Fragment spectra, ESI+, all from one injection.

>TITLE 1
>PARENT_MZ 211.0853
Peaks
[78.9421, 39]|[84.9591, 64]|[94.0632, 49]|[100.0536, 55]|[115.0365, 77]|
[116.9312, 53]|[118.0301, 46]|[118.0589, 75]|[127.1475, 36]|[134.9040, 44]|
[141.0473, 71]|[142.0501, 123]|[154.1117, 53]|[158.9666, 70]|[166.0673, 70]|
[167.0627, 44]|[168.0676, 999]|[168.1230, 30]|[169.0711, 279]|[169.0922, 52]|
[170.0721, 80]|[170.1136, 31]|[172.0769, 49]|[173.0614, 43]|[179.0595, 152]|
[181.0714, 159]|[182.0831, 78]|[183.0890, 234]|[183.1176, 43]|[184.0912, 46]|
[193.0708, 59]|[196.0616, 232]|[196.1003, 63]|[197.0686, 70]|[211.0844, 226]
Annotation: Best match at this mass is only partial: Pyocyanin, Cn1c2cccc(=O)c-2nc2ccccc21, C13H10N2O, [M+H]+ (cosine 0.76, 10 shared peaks). Candidate ion formulas, none certain: C13H11N2O+ (score 0.74, explains 38%). If right, neutral C13H10N2O, [M+H]+. If C13H11N2O+: peaks explained: 197.0686 C12H9N2O+, 179.0595 C12H7N2+. Neutral losses: CO to 183.0890, CH4O to 179.0595. RT 2.1 min.

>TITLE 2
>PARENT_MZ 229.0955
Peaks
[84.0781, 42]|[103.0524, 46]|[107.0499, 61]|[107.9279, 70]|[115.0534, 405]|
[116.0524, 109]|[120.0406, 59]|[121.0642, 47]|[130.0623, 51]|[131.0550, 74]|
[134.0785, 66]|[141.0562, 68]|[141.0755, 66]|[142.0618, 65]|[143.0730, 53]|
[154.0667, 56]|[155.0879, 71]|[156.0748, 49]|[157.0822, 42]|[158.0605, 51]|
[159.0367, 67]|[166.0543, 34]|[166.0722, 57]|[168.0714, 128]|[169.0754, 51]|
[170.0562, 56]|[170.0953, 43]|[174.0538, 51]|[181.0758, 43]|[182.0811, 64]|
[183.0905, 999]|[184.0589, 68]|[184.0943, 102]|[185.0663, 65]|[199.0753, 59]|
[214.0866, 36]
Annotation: Candidate ion formulas, none certain: C13H13N2O2+ (score 0.54, explains 41%). If C13H13N2O2+: main product ions: 183.0905 C12H11N2+, 181.0758 C12H9N2+, 174.0538 C10H8NO2+, 170.0953 C12H12N+, 158.0605 C10H8NO+, 121.0642 C8H9O+, 115.0534 C9H7+, 107.0499 C7H7O+. Neutral losses: CH2O2 to 183.0905. RT 2.9 min.

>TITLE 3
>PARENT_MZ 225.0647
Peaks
[93.0537, 49]|[99.0242, 58]|[101.0223, 41]|[102.0339, 59] = C7H4N+|[121.0994, 55]|
[125.0469, 49]|[127.0377, 44]|[128.0458, 77]|[140.0998, 65]|[144.0450, 44] = C9H6NO+ loss of C4H3NO|
[146.0537, 46]|[152.0485, 250] = C11H6N+ loss of C2H3NO2|[153.0458, 51]|[154.1068, 49]|[166.9394, 52]|
[169.0497, 64]|[170.0610, 58]|[171.0541, 46] = C10H7N2O+ loss of C3H2O|[172.9568, 53]|[179.0595, 999] = C12H7N2+ loss of CH2O2|
[180.0626, 237]|[181.0598, 46]|[181.0688, 41]|[184.0684, 55]|[197.0674, 115]|
[199.0862, 40]|[206.9317, 49]|[207.0560, 105] = C13H7N2O+ loss of H2O|[208.0663, 43]|[212.0572, 92]
Annotation: [M+H]+ of C13H8N2O2; best candidate, uncertain: phenazine-1-carboxylic acid, O=C(O)c1cccc2nc3ccccc3nc12. RT 4.3 min.
Ranked candidates for C13H8N2O2 [M+H]+: phenazine-1-carboxylic acid, O=C(O)c1cccc2nc3ccccc3nc12, p=61% | other, p=39%

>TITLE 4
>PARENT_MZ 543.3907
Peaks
[77.8875, 41]|[83.0387, 38]|[128.1064, 57] = C7H14NO+|[149.9764, 47]|[155.1028, 41]|
[164.9316, 36]|[173.0403, 45]|[201.0543, 48]|[212.0877, 34]|[222.8724, 35]|
[226.9178, 42]|[240.1374, 37]|[247.1843, 44]|[252.0998, 34]|[254.1430, 49]|
[254.2919, 64]|[261.8092, 48]|[265.1552, 49]|[265.2750, 49]|[270.1837, 504] = C18H24NO+|
[270.2275, 37]|[271.1862, 92]|[271.2322, 61]|[272.0097, 41]|[272.2001, 999] = C18H26NO+|
[272.2589, 37]|[273.1486, 36]|[273.2021, 380]|[274.2076, 69]|[294.2052, 39]|
[322.1620, 40]|[354.8730, 48]|[357.1422, 37]|[358.2024, 41]|[496.2283, 36]|
[521.1915, 37]
Annotation: Tentative composition C36H51N2O2+. A better scan would help confirm this. RT 6.0 min.

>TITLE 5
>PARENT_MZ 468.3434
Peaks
[85.0817, 131]|[89.0590, 124]|[98.0926, 99]|[98.9814, 216]|[116.0661, 90]|
[124.0127, 103]|[125.0977, 110]|[137.0967, 96] = C9H13O+|[140.0630, 89]|[141.0681, 83]|
[142.0270, 117]|[150.9319, 83]|[155.0092, 166] = C3H8O5P+|[173.0164, 112]|[174.9463, 89]|
[177.1196, 112]|[180.9552, 81]|[185.0022, 78]|[212.1480, 83]|[239.1183, 83]|
[239.1552, 85]|[279.1503, 87]|[283.2740, 89]|[290.1880, 101]|[294.3159, 999] = C20H40N+|
[295.3179, 471]|[296.3224, 80]|[299.2348, 87]|[312.3247, 312] = C20H42NO+|[313.3189, 135]|
[393.3008, 122]|[407.1881, 81]|[408.2238, 97]|[448.3238, 97]|[462.1677, 83]|
[466.3361, 89]
Annotation: Tentatively the lipid LPE O-18:0 (C23H50NO6P, [M+H]+). RT 7.3 min.

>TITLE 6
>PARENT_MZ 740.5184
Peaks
[93.0669, 112]|[95.0799, 151]|[109.1020, 171] = C8H13+|[111.1192, 199]|[120.9679, 174] = C2H2O4P+|
[123.1122, 151]|[124.0726, 186]|[145.9909, 174]|[164.0071, 999]|[166.0848, 112] = C9H12NO2+|
[176.0446, 186]|[184.0720, 240] = C5H15NO4P+|[205.1933, 128] = C15H25+|[213.0671, 130] = C10H14O3P+|[239.2365, 143] = C16H31O+|
[244.0933, 118] = C7H19NO6P+|[245.1504, 123]|[337.2818, 158]|[339.2891, 176] = C21H39O3+|[340.3078, 158]|
[348.2379, 125]|[367.1096, 146]|[423.0487, 151]|[429.2288, 118]|[483.3943, 166] = C29H56O3P+|
[577.5214, 429]|[578.5121, 138] = C36H68NO4+|[597.4893, 164] = C39H65O4+|[598.5151, 115] = C39H68NO3+|[599.4982, 225] = C39H67O4+|
[600.4982, 291] = C38H66NO4+|[601.5174, 319] = C39H69O4+|[602.5208, 148]|[603.5375, 312] = C39H71O4+|[690.4313, 161]|
[719.4326, 128]
Annotation: Tentative composition C41H75NO8P+. This spectrum alone may not be enough to confirm it. RT 7.4 min.

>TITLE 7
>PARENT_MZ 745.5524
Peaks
[81.0722, 61]|[95.0799, 74]|[98.9825, 61] = H4O4P+|[104.1094, 65]|[109.0984, 57]|
[123.1113, 58]|[135.1130, 88] = C5H15N2O2+|[151.1544, 62]|[161.1317, 63] = C12H17+|[162.9512, 59]|
[177.1595, 62] = C8H21N2O2+|[179.0378, 68]|[179.9514, 59]|[181.1561, 73]|[184.0721, 999] = C5H15NO4P+|
[185.0673, 60] = C4H14N2O4P+|[185.0863, 60]|[195.0005, 66]|[227.2052, 61]|[261.2462, 64]|
[265.2489, 110]|[283.1774, 65]|[307.2664, 57]|[308.3057, 90]|[311.2517, 61]|
[343.2296, 70]|[392.3242, 58]|[562.4261, 75]|[579.5330, 58]|[600.4985, 63] = C38H66NO4+|
[601.5157, 84]|[602.5232, 91] = C35H73NO4P+|[603.5347, 676]|[604.5363, 224]|[743.5187, 60]|
[745.5448, 63] = C40H78N2O8P+ (precursor)
Annotation: Tentative composition C40H78N2O8P+. RT 7.8 min.

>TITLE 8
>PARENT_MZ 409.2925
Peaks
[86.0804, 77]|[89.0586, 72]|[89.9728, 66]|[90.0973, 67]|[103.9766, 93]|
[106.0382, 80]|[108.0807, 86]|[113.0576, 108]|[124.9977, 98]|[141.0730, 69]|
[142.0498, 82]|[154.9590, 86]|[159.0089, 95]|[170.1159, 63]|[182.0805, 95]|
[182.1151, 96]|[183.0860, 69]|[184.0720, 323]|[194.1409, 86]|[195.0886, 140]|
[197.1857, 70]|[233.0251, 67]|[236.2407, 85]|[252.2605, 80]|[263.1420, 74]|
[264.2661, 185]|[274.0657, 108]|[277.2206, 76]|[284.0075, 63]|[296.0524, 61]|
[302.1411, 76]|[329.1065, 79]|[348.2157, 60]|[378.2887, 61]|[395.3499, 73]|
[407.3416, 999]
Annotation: By mass alone: 142.0498 C6H8NO3+, 108.0807 C7H10N+, 89.0586 C4H9O2+. RT 8.3 min.

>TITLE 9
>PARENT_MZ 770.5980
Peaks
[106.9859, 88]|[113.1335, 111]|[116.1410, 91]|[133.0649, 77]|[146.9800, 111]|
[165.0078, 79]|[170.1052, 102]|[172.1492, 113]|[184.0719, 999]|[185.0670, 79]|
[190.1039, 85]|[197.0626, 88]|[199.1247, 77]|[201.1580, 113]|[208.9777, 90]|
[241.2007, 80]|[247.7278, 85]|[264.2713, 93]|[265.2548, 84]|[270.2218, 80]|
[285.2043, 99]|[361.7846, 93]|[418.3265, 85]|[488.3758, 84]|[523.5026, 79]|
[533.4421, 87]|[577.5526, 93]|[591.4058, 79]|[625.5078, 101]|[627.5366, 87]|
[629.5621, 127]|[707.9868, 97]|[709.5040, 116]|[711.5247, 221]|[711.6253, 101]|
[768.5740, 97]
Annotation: Neutral losses: C3H9N to 711.5247. By mass alone: 113.1335 C8H17+. RT 8.8 min.

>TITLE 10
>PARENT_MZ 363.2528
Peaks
[86.1025, 106]|[107.0580, 90]|[122.0284, 101]|[124.9999, 90]|[149.0216, 999] = C8H5O3+|
[150.0224, 85]|[170.1080, 162]|[184.0649, 117]|[267.1395, 101]|[275.2581, 92]|
[294.2149, 110]|[307.1407, 52]|[321.1667, 81]|[328.1549, 97]|[335.2293, 92]|
[361.2709, 122]|[361.3729, 88]
Annotation: [M+H]+ of C22H34O4; a weak lead is Diheptyl phthalate, CCCCCCCOC(=O)c1ccccc1C(=O)OCCCCCCC or something close to it. Class: Benzene and substituted derivatives. RT 9.0 min.

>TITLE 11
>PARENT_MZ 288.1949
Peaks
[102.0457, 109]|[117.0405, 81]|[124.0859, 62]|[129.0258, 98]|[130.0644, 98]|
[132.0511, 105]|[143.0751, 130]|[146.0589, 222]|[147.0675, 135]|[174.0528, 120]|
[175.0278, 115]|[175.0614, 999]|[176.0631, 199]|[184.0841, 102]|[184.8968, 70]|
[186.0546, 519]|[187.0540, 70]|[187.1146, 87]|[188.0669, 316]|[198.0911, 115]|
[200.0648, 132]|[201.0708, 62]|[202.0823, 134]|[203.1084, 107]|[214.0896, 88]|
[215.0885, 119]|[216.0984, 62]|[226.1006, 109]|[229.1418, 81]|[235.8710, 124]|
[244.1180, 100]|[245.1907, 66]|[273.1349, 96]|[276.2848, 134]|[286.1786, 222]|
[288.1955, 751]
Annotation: Composition C18H26NO2+; not identified further. RT 9.0 min.

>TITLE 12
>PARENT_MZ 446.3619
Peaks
[85.0982, 68]|[91.0507, 63]|[95.0870, 95]|[103.0509, 149]|[107.0436, 74]|
[107.0662, 74]|[120.0786, 999]|[121.0799, 93]|[121.1052, 70]|[125.0732, 93]|
[131.0515, 103]|[139.1129, 60]|[139.1504, 66]|[140.0476, 67] = C10H6N+|[149.0621, 56]|
[150.0613, 64]|[162.1273, 121] = C11H16N+|[164.1382, 106]|[166.0844, 339] = C9H12NO2+|[173.0923, 67]|
[179.0004, 103]|[180.9873, 73]|[182.9960, 82]|[186.0881, 67]|[187.1391, 87]|
[202.1095, 89]|[208.1367, 63]|[209.1387, 67]|[212.9770, 82]|[318.3123, 105] = C22H40N+|
[340.3442, 63]|[367.7685, 57]|[387.3508, 89]|[390.2122, 67]|[406.3303, 67] = C25H44NO3+ loss of C3H4|
[444.3216, 57]
Annotation: C28H48NO3+; most likely C28H47NO3 as [M+H]+. No structure assigned. RT 9.5 min.
Ranked candidates for C28H47NO3 [M+H]+: 2-(nonadecanoylamino)-3-phenylpropanoic acid, CCCCCCCCCCCCCCCCCCC(=O)NC(Cc1ccccc1)C(=O)O (in silico), p=8% | methyl (2S)-2-(octadecanoylamino)-3-phenylpropanoate, CCCCCCCCCCCCCCCCCC(=O)NC(Cc1ccccc1)C(=O)OC (in silico), p=5% | other, p=87%

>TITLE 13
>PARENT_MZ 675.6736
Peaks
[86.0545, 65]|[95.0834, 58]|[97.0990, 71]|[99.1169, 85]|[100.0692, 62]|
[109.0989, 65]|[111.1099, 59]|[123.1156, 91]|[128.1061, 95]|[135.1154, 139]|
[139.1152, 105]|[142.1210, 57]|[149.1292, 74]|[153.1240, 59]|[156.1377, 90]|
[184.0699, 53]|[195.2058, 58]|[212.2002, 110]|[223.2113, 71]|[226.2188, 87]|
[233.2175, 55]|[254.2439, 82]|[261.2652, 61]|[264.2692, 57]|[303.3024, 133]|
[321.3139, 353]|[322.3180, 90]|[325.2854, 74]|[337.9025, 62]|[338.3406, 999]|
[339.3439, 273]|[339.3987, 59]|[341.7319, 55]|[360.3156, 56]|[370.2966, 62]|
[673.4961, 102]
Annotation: Possibly a dimer of the ion at 338.3406. Candidate ion formulas, none certain: C44H87N2O2+ (score 0.14, explains 61%). By mass alone: 99.1169 C7H15+. RT 9.6 min.

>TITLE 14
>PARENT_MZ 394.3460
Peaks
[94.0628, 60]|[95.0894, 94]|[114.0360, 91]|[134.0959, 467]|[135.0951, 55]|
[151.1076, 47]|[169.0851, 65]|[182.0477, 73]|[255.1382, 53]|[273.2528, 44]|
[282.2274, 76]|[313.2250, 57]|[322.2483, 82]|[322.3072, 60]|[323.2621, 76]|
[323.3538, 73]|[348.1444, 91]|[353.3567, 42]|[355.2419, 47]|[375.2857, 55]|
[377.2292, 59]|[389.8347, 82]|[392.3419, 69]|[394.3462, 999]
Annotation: [M+H]+ of C28H43N; a weak lead is DODPA, CC(C)(C)CC(C)(C)c1ccc(Nc2ccc(C(C)(C)CC(C)(C)C)cc2)cc1 or something close to it. RT 10.3 min.

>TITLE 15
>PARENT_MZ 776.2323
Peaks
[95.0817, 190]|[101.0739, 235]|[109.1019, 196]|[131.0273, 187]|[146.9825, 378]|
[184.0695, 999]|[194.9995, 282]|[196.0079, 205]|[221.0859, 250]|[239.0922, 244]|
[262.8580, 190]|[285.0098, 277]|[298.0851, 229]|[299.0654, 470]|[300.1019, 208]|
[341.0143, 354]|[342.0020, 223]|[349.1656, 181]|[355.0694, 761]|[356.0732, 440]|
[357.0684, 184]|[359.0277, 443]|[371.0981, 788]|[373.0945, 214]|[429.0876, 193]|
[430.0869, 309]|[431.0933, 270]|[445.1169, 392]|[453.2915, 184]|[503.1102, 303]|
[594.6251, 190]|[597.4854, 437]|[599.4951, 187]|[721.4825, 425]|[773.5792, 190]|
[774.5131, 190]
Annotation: By mass alone: 109.1019 C8H13+. RT 10.4 min.

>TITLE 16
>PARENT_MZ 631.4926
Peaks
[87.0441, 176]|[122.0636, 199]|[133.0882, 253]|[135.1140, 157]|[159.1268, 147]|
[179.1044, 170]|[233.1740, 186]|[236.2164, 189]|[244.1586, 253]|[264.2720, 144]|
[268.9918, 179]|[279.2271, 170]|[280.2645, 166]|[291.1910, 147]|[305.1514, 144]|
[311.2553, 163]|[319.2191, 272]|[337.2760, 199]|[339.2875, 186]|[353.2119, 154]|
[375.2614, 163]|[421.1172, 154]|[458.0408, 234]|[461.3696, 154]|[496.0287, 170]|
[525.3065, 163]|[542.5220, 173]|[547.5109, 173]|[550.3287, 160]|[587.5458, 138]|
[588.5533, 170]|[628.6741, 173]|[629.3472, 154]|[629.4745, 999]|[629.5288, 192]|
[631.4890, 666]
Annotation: Tentative composition C39H67O6+. This spectrum alone may not be enough to confirm it. Some main peaks are unassigned, so the spectrum may be mixed. RT 10.8 min.

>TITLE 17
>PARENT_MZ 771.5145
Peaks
[107.0872, 147]|[117.0901, 123] = C6H13O2+|[146.9755, 125]|[161.0994, 113]|[163.9785, 107]|
[177.0437, 137]|[177.1124, 127]|[184.0740, 267]|[195.0034, 999]|[196.0051, 123]|
[203.1772, 109]|[213.1106, 290]|[237.2203, 125] = C16H29O+|[417.9059, 115]|[465.8010, 119]|
[469.3546, 153] = C27H49O6+|[489.3629, 111] = C25H55NaO5P+|[576.4998, 135]|[577.5228, 207]|[578.5208, 191]|
[587.5620, 127]|[599.5022, 231]|[620.2856, 121]|[627.5335, 151] = C39H72NaO4+|[627.5577, 139] = C38H75O6+|
[628.5283, 133]|[633.5002, 143]|[634.5120, 107]|[645.5292, 155]|[657.3724, 113] = C32H59NaO10P+|
[660.5925, 107]|[710.5316, 127]|[724.4720, 109]|[737.5109, 129]|[767.5368, 117]|
[771.5258, 239]
Annotation: Tentative composition C40H77NaO10P+. RT 11.4 min.

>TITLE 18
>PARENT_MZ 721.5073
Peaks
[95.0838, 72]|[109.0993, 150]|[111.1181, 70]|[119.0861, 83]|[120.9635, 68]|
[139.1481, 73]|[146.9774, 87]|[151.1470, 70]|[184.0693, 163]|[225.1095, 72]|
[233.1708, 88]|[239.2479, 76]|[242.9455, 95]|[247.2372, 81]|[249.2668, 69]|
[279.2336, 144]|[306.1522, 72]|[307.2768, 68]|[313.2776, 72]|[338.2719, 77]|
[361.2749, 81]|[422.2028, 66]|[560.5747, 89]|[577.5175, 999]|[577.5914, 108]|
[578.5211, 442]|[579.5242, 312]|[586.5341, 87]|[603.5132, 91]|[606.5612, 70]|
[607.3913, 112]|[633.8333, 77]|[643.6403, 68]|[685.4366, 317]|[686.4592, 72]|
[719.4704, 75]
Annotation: By mass alone: 139.1481 C10H19+, 119.0861 C9H11+. RT 12.6 min.

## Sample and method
Species named by the depositors: Homo sapiens
Instrument: maXis
Preparation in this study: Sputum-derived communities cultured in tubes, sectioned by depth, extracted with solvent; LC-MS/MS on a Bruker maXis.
Sample metadata: treatment: untreated; material: sputum culture section
Dataset: 3D WinCF Tubes
